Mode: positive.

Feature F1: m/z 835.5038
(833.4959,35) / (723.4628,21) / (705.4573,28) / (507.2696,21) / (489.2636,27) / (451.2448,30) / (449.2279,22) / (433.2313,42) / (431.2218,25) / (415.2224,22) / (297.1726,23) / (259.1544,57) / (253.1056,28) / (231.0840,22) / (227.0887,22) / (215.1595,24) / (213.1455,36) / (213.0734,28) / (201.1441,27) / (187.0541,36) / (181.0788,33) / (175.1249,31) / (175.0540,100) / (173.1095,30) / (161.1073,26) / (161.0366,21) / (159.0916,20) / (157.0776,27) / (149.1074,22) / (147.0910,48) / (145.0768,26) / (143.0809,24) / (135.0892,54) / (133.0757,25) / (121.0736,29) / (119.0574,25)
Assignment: By mass alone: 161.1073 C10H13N2+, 159.0916 C10H11N2+, 149.1074 C9H13N2+, 133.0757 C8H9N2+. Often a marker: 159.0916 (tryptophan immonium); isomers are possible. Retention 296 s.

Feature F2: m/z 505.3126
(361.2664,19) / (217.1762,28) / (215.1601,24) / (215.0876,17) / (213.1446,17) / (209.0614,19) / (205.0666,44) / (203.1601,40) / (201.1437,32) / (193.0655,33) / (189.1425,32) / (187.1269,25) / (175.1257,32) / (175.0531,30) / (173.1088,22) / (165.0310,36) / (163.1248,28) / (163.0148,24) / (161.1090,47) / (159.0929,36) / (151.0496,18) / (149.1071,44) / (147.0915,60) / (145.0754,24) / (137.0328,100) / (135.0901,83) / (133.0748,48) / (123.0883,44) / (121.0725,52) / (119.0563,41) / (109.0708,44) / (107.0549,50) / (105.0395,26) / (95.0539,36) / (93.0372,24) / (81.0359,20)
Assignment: By mass alone: 149.1071 C9H13N2+, 147.0915 C9H11N2+. Retention 300 s.

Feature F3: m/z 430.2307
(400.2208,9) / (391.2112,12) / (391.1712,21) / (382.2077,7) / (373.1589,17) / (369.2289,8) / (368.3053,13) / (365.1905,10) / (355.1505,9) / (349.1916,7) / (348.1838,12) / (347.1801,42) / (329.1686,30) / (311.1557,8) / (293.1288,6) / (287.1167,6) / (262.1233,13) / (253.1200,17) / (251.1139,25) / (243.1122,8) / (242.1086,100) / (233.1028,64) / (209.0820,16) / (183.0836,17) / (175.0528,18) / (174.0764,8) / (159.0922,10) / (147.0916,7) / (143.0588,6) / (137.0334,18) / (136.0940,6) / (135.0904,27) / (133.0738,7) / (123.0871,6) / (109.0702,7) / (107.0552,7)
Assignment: By mass alone: 174.0764 C7H12NO4+, 147.0916 C9H11N2+. Retention 361 s.

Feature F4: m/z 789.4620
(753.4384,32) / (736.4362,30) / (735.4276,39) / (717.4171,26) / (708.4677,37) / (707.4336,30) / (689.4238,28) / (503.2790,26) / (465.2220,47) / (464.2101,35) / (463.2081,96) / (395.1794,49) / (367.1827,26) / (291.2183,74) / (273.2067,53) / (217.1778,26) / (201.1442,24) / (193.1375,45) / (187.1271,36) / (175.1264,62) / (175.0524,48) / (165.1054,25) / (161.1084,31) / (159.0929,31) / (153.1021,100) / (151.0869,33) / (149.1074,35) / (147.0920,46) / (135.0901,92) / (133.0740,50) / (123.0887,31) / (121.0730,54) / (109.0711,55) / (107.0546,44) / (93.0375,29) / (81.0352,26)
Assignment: Precursor loses 2 H2O to 753.4384, 3 H2O to 735.4276. By mass alone: 153.1021 C8H13N2O+, 151.0869 C8H11N2O+, 149.1074 C9H13N2+, 147.0920 C9H11N2+. Retention 363 s.

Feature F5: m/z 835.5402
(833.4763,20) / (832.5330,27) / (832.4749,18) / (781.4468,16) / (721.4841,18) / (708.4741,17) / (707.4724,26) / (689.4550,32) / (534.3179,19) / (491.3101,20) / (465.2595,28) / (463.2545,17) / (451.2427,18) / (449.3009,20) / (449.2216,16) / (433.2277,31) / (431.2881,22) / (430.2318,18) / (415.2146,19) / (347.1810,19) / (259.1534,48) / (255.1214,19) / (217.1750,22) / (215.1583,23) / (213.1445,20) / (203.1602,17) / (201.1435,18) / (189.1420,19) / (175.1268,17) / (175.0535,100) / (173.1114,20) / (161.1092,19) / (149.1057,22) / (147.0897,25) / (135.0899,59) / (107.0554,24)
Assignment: Not annotated. Retention 364 s.

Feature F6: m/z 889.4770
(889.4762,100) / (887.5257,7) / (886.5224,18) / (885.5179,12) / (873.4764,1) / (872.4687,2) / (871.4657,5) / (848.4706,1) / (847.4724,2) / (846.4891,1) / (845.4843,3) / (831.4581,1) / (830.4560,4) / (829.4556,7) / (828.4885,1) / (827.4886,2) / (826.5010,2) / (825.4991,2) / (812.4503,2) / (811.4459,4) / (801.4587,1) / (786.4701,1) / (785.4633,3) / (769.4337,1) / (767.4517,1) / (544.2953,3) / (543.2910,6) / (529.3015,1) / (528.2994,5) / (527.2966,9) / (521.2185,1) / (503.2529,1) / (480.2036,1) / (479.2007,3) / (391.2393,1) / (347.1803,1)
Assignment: Precursor loses H2O to 871.4657, CO2 to 845.4843, C2H4O2 to 829.4556. Retention 393 s.

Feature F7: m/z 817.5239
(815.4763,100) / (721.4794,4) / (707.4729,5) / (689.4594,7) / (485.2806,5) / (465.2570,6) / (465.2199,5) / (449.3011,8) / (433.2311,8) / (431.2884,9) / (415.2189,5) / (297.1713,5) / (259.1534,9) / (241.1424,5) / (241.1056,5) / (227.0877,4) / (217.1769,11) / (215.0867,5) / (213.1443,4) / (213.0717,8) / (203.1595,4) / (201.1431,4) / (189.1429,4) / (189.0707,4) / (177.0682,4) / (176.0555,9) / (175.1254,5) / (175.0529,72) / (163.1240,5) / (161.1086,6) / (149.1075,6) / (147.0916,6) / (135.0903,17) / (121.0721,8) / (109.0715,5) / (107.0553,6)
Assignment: By mass alone: 149.1075 C9H13N2+, 147.0916 C9H11N2+. Retention 400 s.

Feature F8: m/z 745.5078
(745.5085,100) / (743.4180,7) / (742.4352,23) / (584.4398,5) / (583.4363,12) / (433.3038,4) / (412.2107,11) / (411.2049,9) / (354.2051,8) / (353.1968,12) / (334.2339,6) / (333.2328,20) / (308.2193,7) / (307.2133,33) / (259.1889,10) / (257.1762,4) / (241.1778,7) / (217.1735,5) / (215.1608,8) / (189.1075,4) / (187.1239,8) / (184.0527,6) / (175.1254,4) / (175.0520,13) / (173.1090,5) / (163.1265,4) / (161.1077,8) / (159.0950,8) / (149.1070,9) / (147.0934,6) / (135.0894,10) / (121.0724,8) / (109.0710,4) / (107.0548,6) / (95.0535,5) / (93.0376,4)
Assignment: By mass alone: 161.1077 C10H13N2+, 149.1070 C9H13N2+. Retention 464 s.

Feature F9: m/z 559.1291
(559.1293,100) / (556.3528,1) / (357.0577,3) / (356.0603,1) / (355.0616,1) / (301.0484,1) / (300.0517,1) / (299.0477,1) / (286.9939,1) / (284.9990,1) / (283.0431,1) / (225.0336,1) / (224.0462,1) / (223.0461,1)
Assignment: Tentative formulas, best first: C28H23N4O7S+, score 0.08. Retention 466 s.

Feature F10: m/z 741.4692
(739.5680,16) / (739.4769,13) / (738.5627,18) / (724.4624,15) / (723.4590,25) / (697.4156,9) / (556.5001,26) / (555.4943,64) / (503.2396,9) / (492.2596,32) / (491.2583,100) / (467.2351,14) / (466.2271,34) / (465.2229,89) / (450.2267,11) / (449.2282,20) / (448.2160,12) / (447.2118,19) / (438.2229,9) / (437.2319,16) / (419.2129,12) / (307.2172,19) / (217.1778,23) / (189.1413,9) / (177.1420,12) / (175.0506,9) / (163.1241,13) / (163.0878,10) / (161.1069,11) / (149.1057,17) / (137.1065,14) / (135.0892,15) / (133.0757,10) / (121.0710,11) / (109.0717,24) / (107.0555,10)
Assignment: Precursor loses H2O to 723.4590. By mass alone: 161.1069 C10H13N2+, 133.0757 C8H9N2+. Retention 499 s.

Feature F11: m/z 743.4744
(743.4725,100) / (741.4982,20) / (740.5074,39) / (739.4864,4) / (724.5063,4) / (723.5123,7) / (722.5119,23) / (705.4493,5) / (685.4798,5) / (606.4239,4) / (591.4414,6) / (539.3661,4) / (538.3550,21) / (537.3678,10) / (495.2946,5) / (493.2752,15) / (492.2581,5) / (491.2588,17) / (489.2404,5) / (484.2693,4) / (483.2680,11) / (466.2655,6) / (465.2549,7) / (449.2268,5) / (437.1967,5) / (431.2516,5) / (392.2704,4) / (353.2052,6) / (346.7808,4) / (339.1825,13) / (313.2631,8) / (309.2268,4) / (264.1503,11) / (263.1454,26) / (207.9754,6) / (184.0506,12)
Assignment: Unknown. Retention 526 s.

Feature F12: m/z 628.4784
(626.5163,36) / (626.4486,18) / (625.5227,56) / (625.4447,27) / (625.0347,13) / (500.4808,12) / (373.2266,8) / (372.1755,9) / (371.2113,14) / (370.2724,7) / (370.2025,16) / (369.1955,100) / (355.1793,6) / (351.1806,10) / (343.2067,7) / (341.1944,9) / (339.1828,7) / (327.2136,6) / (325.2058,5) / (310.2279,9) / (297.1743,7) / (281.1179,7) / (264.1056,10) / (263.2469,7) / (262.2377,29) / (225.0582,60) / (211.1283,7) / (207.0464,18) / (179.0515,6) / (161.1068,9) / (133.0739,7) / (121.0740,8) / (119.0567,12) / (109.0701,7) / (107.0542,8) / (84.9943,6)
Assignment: Ion formula probably C35H66NO8+. Much of the strong signal is not assigned to this ion. Retention 561 s.

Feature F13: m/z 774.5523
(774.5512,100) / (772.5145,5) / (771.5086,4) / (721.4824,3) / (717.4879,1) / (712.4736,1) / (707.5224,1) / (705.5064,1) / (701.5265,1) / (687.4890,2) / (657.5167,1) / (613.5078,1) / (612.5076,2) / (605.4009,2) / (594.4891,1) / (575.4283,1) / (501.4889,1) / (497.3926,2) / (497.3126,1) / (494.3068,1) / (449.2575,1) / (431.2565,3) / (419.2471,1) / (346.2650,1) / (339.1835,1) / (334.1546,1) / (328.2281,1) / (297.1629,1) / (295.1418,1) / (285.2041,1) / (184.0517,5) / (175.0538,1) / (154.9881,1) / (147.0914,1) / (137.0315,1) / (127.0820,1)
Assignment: Precursor loses C6H12O6 to 594.4891. By mass alone: 147.0914 C9H11N2+. Retention 563 s.

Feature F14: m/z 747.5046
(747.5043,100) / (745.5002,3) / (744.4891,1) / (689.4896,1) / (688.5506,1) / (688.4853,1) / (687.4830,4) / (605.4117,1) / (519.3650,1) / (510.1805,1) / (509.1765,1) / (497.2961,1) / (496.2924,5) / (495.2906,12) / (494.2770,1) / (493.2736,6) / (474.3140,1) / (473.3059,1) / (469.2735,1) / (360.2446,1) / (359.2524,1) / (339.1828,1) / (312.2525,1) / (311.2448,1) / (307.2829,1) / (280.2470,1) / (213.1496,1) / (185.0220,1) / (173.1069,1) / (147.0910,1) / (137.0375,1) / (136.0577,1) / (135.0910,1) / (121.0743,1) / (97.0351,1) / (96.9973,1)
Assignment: Precursor loses C2H4O2 to 687.4830. By mass alone: 173.1069 C11H13N2+. Retention 567 s.

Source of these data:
Organism or sample type: Lobophytum sp.
Acquired on: maXis
This injection: material: soft coral extract
Study: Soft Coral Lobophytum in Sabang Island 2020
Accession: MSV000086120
